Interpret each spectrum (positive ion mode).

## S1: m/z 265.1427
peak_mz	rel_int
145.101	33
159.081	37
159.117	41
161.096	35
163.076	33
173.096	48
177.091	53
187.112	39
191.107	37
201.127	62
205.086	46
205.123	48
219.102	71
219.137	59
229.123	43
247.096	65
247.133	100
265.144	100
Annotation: Precursor loses H2O to 247.133, CH2O2 to 219.137, C2H6O to 219.102, CH2O2 + H2O to 201.127. Main product ions: 247.133 C15H19O3+, 219.102 C13H15O3+, 201.127 C14H17O+. Ion C15H21O4+, likely [M+H]+ of C15H20O4; structure open. Estimated probability 0.85. tR 3.5 min.
Structure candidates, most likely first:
artemisinin, CC1CCC2C(C)C(=O)OC3OC4(C)CCC1C32OO4 as [M+H-H2O]+: 0.13
Michelenolide, C=C1C(=O)OC2C1CCC1(C)OC1CCC1(C)OC21 as [M+H]+: 0.06
11,13-Dehydroeriolin, C=C1C(=O)OC2CC3(C)OC3CCC3(C)OC3CC12 as [M+H]+: 0.05
something else: 0.76

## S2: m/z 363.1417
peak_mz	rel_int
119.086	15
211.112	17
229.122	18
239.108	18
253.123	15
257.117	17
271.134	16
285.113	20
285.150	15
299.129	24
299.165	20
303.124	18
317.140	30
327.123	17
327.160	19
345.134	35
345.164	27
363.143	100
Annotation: Precursor loses 2 H2O to 327.123. Best ion formula, uncertain: C19H23O7+. This scan alone may not settle the call. Estimated probability 0.67. tR 3.6 min.
Structure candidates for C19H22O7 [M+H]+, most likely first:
Nagilactone C, CC(C)c1oc(=O)cc2c1C(O)C1OC(=O)C3(C)C(O)C4OC4C2(C)C13: 0.09
CC(CO)C1OC(=O)C=C2C3(C)CC4OC4C4(C)C(=O)OC(C34)C3OC213: 0.03
something else: 0.88

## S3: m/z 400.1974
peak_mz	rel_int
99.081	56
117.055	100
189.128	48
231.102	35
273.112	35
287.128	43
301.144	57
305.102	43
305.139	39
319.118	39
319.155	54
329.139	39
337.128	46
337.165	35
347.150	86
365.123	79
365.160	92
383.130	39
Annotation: Precursor loses H2O + NH3 to 365.160. Ion C19H30NO8+, likely [M+NH4]+ of C19H26O8; structure open. This scan alone may not settle the call. Estimated probability 0.88. tR 3.6 min.

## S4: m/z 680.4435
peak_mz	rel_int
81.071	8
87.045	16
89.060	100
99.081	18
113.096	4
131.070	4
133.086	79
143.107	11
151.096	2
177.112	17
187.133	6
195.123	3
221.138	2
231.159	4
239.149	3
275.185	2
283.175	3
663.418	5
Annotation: [M+NH4]+ of C30H62O15; a weak lead is OCCOCCOCCOCCOCCOCCOCCCCOCCOCCOCCOCCOCCOCCOCCO or something close to it. Likely class: Organooxygen compounds. Estimated probability 0.52. tR 3.7 min.
Structure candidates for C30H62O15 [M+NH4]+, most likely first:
CCOCCOCCOCCOCCOCCOCCOCCOCCOCCOCCOCCOCCOCCOCCO: 0.30
OCCOCCOCCOCCOCCOCCOCCCCOCCOCCOCCOCCOCCOCCOCCO: 0.17
something else: 0.53

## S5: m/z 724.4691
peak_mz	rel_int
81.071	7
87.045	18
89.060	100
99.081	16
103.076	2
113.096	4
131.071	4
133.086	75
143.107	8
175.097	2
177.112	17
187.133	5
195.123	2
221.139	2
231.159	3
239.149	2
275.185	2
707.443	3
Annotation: Main product ions: 177.112 C8H17O4+, 133.086 C6H13O3+, 89.060 C4H9O2+, 87.045 C4H7O2+. Best ion formula, uncertain: C32H70NO16+. Estimated probability 0.59. tR 3.7 min.
Structure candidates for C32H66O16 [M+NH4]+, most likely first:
OCCOCCOCCOCCOCCOCCOCCOCCCCOCCOCCOCCOCCOCCOCCOCCO (in silico): 0.11
CCOCCOCCOCCOCCOCCOCCOCCOCCOCCOCCOCCOCCOCCOCCOCCO: 0.04
something else: 0.85

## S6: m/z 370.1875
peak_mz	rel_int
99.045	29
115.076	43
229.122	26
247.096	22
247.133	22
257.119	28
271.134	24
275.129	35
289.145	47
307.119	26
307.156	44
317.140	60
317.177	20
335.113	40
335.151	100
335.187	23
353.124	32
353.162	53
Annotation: Reads as calcium adduct ion (CaC17H32NO5+). Estimated probability 0.68. tR 3.7 min.

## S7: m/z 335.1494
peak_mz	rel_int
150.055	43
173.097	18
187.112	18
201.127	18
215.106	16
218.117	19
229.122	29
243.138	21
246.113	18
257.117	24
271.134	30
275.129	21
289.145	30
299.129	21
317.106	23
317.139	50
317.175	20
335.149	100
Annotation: Precursor loses H2O to 317.139, CH2O2 to 289.145, C2H4O2 to 275.129, CH2O2 + H2O to 271.134. Ion C18H23O6+, likely [M+H]+ of C18H22O6; structure open. This scan alone may not settle the call. Estimated probability 0.74. tR 3.7 min.

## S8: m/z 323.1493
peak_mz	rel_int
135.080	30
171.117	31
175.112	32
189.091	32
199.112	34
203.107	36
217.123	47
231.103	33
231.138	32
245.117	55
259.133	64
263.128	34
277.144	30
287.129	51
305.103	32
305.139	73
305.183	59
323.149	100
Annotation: Precursor loses H2O to 305.139, 2 H2O to 287.129, CH2O2 to 277.144, CH2O2 + H2O to 259.133. Ion C17H23O6+, likely [M+H]+ of C17H22O6; structure open. Estimated probability 0.85. tR 3.8 min.

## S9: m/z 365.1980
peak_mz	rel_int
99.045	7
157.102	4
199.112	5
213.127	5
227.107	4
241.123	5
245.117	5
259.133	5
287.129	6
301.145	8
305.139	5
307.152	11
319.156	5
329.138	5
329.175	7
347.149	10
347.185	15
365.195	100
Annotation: The ion is C20H29O6+. This scan alone may not settle the call. Estimated probability 0.95. tR 3.8 min.

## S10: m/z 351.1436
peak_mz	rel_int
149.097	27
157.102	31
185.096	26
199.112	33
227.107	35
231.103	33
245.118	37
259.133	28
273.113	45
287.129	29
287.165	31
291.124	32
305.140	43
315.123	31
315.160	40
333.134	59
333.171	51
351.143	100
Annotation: Precursor loses H2O to 333.134, 2 H2O to 315.123, CH2O2 to 305.140, C2H4O2 to 291.124. Fragment formulas: 333.134 C18H21O6+, 305.140 C17H21O5+, 273.113 C16H17O4+, 245.118 C15H17O3+, 227.107 C15H15O2+, 199.112 C14H15O+. Ion C18H23O7+, likely [M+H]+ of C18H22O7; structure open. Estimated probability 0.85. tR 3.8 min.

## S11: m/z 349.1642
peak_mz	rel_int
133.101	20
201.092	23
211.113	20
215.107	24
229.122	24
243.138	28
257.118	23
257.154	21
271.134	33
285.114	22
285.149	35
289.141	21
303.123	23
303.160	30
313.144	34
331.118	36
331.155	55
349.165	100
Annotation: Precursor loses H2O to 331.155, 2 H2O to 313.144, CH2O2 to 303.160, CH2O2 + H2O to 285.149. Fragments: 331.155 C19H23O5+, 313.144 C19H21O4+, 285.149 C18H21O3+. Ion C19H25O6+, likely [M+H]+ of C19H24O6; structure open. Estimated probability 0.86. tR 3.9 min.

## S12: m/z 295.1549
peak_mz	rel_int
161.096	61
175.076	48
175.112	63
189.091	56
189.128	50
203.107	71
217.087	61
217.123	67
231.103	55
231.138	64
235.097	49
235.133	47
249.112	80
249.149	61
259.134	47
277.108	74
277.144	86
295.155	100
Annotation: Precursor loses H2O to 277.144, 2 H2O to 259.134. Main product ions: 277.144 C16H21O4+, 249.112 C14H17O4+. Ion C16H23O5+, likely [M+H]+ of C16H22O5; structure open. Estimated probability 0.75. tR 3.9 min.

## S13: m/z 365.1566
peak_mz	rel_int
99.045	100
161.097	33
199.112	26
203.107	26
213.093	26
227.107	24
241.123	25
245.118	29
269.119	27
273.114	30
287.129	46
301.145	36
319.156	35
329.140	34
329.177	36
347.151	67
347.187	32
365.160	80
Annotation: Low-mass fragments fit 99.045 C5H7O2+. tR 3.9 min.

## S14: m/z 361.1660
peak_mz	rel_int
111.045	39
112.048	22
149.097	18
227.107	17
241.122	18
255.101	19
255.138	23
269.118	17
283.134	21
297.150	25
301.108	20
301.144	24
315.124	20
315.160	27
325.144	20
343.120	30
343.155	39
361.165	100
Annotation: Ion C20H25O6+, likely [M+H]+ of C20H24O6; structure open. Estimated probability 0.75. tR 3.9 min.

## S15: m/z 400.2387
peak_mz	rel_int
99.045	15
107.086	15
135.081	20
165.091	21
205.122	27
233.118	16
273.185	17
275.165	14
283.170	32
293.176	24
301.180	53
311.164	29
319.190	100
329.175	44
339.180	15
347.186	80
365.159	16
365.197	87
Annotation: Low-mass fragments fit 107.086 C8H11+, 99.045 C5H7O2+. tR 3.9 min.

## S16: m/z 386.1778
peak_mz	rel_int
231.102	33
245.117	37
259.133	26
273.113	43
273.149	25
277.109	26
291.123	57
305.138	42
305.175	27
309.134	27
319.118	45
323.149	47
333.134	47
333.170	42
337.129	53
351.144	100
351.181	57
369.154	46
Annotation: Unassigned. tR 3.9 min.

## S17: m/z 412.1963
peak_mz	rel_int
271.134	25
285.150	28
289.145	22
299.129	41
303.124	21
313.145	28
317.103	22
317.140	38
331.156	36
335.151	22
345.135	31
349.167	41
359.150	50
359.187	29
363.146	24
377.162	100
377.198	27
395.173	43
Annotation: Precursor loses NH3 to 395.173, H2O + NH3 to 377.162. Ion C20H30NO8+, likely [M+NH4]+ of C20H26O8; structure open. This scan alone may not settle the call. Estimated probability 0.84. tR 4.0 min.

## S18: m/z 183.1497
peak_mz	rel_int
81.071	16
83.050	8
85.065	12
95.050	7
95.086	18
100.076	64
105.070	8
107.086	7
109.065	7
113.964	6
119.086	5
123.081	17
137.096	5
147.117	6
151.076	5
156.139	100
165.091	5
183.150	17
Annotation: Precursor loses HCN to 156.139. Ion C10H19N2O+, likely [M+H]+ of C10H18N2O; structure open. Estimated probability 0.84. tR 4.0 min.

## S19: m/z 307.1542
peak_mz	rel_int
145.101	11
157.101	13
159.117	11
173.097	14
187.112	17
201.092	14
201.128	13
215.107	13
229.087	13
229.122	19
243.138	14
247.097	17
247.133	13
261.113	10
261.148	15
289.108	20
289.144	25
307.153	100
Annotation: Precursor loses H2O to 289.144, C2H4O2 to 247.133, CH2O2 + H2O to 243.138, C6H10O5 to 145.101. Low-mass fragments fit 159.117 C12H15+, 157.101 C12H13+, 145.101 C11H13+. tR 4.0 min.

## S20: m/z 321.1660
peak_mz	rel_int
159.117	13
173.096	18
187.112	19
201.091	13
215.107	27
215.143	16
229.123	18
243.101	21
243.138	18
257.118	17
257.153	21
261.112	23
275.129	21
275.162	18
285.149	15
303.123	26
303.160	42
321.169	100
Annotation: Precursor loses CH2O2 to 275.162. Best ion formula, uncertain: C16H26NaO5+. This ion alone may not settle the call. Estimated probability 0.86. tR 4.1 min.

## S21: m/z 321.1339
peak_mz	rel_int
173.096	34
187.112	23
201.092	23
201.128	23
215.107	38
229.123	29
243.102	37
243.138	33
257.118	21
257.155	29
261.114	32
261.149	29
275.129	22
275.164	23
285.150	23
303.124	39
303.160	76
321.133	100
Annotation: Precursor loses H2O to 303.124, CH2O2 to 275.129, C2H4O2 to 261.114, CH2O2 + H2O to 257.118. Ion C17H21O6+, likely [M+H]+ of C17H20O6; structure open. This scan alone may not settle the call. Estimated probability 0.83. tR 4.1 min.

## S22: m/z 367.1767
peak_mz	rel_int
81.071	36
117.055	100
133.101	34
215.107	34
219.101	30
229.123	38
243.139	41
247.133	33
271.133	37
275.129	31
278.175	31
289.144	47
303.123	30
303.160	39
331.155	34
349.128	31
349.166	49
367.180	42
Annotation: Ion C19H27O7+, likely [M+H]+ of C19H26O7; structure open. This scan alone may not settle the call. Estimated probability 0.80. tR 4.1 min.

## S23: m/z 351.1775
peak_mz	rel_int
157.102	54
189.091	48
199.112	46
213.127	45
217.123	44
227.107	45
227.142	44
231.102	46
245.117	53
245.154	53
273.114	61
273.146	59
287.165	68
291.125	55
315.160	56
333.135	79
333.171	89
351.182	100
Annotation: Best ion formula, uncertain: C19H27O6+. Estimated probability 0.78. tR 4.1 min.

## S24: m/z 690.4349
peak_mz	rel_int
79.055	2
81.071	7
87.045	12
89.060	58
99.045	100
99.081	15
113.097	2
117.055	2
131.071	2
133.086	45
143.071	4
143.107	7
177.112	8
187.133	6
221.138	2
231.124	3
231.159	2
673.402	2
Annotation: Low-mass fragments fit 99.081 C6H11O+, 99.045 C5H7O2+, 89.060 C4H9O2+. Possible markers: 89.060 (polyethylene glycol unit). tR 4.1 min.

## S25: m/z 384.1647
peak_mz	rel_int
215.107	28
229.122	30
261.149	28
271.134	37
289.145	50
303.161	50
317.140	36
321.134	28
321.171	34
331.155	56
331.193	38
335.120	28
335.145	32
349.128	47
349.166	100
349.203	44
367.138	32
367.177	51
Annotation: Precursor loses NH3 to 367.138, H2O + NH3 to 349.128. Ion C18H26NO8+, likely [M+NH4]+ of C18H22O8; structure open. Estimated probability 0.95. tR 4.1 min.

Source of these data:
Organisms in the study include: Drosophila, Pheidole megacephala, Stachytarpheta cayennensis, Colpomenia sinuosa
MS platform: Q Exactive
Extract: methanol (100%)
Latitude and longitude as deposited: 21.59 N, 157.96 W
Method: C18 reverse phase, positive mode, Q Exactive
Material: seawater dissolved organic matter
Study: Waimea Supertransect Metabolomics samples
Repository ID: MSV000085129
